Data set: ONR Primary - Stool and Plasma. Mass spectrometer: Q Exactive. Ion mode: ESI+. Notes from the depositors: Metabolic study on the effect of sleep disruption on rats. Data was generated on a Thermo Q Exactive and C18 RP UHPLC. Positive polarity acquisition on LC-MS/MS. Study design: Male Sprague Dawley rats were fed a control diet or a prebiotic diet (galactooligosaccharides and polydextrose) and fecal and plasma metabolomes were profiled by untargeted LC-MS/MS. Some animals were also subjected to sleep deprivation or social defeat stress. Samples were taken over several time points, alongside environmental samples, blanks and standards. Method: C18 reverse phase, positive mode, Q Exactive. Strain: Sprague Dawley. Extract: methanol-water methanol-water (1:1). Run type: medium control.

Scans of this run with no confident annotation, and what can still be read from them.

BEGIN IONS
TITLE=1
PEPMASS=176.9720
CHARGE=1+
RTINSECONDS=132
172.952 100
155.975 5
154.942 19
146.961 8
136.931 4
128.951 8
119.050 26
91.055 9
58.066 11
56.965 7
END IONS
Reads as inorganic or metal-containing ion. Estimated probability 0.80.

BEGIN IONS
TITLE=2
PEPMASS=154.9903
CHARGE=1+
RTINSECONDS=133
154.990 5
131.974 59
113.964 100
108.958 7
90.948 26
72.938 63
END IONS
Reads as inorganic or metal-containing ion. Estimated probability 0.80.

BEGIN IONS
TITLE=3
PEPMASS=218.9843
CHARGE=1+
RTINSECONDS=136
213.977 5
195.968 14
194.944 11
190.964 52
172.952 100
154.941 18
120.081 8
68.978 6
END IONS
Reads as inorganic or metal-containing ion. Estimated probability 0.80.

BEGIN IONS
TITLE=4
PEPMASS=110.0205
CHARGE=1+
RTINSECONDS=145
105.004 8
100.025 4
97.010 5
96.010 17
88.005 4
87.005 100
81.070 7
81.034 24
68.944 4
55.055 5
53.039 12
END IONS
Reads as magnesium adduct ion (MgC2H4N3O+). This scan alone may not settle the call. Estimated probability 0.89.

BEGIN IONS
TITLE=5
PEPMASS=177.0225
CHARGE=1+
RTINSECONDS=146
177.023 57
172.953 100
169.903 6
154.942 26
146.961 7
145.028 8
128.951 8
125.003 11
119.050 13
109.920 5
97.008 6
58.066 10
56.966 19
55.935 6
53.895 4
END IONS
Reads as inorganic or metal-containing ion. Estimated probability 0.80.

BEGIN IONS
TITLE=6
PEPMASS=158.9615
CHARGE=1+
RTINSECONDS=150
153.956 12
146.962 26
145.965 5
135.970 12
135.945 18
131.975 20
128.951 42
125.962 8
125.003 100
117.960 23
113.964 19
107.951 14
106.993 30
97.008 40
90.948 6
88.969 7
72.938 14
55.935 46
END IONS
Reads as inorganic or metal-containing ion. Estimated probability 0.80.

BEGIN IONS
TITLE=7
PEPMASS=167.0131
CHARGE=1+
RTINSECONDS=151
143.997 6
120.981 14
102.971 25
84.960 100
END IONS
Reads as inorganic or metal-containing ion. Estimated probability 0.80.

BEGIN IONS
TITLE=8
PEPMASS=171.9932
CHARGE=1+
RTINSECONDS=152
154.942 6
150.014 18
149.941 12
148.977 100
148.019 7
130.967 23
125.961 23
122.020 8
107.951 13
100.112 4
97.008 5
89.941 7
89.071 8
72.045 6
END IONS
Reads as inorganic or metal-containing ion. Estimated probability 0.80.

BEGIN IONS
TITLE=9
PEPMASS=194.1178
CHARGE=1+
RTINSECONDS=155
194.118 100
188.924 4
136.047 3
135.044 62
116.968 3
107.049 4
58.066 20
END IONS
Tentatively (4-carboxyphenyl)methyl-trimethylazanium, C[N+](C)(C)Cc1ccc(C(=O)O)cc1 (C11H16NO2, [M]+). Estimated probability 0.58.
Candidates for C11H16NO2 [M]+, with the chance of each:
(4-carboxyphenyl)methyl-trimethylazanium, C[N+](C)(C)Cc1ccc(C(=O)O)cc1 (0.58)
(3-carboxyphenyl)methyl-trimethylazanium, C[N+](C)(C)Cc1cccc(C(=O)O)c1 (0.06)
other (0.36)
Assigned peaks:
m/z 58.066 C3H8N+
m/z 107.049 C7H7O+ (C4H9NO lost)
m/z 135.044 C8H7O2+ (C3H9N lost)
m/z 194.118 precursor

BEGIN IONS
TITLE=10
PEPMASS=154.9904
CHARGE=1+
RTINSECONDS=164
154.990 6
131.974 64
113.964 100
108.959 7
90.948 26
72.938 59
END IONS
Reads as inorganic or metal-containing ion. Estimated probability 0.80.

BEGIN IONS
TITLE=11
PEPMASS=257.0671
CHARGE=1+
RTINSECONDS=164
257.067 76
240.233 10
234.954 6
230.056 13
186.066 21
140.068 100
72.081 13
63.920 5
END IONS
Neutral losses: HCN to 230.056.

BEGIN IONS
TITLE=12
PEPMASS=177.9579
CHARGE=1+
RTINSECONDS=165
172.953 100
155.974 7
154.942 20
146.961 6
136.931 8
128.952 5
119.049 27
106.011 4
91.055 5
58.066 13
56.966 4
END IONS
Reads as inorganic or metal-containing ion. Estimated probability 0.80.

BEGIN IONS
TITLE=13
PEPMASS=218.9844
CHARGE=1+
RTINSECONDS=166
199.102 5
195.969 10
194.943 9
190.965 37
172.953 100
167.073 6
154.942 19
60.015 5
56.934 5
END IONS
Reads as inorganic or metal-containing ion. Estimated probability 0.80.

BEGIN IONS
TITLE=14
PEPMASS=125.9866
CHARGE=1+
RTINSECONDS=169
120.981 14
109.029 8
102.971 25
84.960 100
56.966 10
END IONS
Reads as calcium adduct ion (CaC3H4NO2+). Estimated probability 0.65.

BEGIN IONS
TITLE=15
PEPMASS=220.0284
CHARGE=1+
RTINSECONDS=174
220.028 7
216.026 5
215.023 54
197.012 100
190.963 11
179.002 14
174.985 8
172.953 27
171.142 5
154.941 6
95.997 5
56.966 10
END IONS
Reads as metal adduct ion. Estimated probability 0.87.

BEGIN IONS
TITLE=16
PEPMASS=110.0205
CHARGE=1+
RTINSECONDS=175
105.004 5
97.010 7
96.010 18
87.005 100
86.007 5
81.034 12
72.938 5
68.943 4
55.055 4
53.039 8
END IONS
Reads as magnesium adduct ion (MgC2H4N3O+). This scan alone may not settle the call. Estimated probability 0.90.

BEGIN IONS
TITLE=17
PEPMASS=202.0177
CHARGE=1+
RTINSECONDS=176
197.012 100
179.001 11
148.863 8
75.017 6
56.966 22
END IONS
Reads as calcium adduct ion (CaC9H8NO2+). Estimated probability 0.55.

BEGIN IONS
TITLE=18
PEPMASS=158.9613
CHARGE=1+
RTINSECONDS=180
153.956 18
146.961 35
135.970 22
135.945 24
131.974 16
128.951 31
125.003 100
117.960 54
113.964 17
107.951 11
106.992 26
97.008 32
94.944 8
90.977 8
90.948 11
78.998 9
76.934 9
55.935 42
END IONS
Reads as inorganic or metal-containing ion. Estimated probability 0.80.

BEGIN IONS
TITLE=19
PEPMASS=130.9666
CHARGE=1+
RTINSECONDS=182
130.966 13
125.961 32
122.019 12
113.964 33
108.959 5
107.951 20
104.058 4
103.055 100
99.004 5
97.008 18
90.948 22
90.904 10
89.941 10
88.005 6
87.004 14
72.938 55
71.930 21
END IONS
Reads as iron adduct ion (FeC2H5NO2+). This scan alone may not settle the call. Estimated probability 0.95.

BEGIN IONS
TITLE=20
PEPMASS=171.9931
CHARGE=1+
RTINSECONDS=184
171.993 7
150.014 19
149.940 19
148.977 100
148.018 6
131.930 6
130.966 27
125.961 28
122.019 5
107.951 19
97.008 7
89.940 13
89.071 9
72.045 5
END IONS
Reads as inorganic or metal-containing ion. Estimated probability 0.80.

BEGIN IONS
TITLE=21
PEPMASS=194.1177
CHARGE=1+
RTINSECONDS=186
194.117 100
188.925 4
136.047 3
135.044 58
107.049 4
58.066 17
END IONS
Tentatively (4-carboxyphenyl)methyl-trimethylazanium, C[N+](C)(C)Cc1ccc(C(=O)O)cc1 (C11H16NO2, [M]+). Estimated probability 0.57.
Candidates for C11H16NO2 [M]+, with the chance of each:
(4-carboxyphenyl)methyl-trimethylazanium, C[N+](C)(C)Cc1ccc(C(=O)O)cc1 (0.57)
(3-carboxyphenyl)methyl-trimethylazanium, C[N+](C)(C)Cc1cccc(C(=O)O)c1 (0.06)
other (0.37)
Assigned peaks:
m/z 58.066 C3H8N+
m/z 107.049 C7H7O+ (C4H9NO lost)
m/z 135.044 C8H7O2+ (C3H9N lost)
m/z 194.117 precursor

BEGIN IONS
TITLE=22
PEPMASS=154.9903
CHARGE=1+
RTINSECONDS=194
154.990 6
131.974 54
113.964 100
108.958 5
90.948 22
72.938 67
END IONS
Reads as inorganic or metal-containing ion. Estimated probability 0.80.

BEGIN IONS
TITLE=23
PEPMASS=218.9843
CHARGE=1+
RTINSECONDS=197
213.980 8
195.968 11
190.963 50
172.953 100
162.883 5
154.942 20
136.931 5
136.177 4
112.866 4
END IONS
Reads as inorganic or metal-containing ion. Estimated probability 0.80.

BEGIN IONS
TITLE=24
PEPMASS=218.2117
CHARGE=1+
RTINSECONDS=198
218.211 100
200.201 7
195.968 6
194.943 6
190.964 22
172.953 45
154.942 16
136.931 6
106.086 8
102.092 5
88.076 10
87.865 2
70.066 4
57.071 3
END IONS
The ion is C12H28NO2+.

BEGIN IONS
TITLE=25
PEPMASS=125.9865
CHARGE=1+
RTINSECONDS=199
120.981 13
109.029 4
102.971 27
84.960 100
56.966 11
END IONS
Reads as calcium adduct ion (CaC3H4NO2+). Estimated probability 0.65.
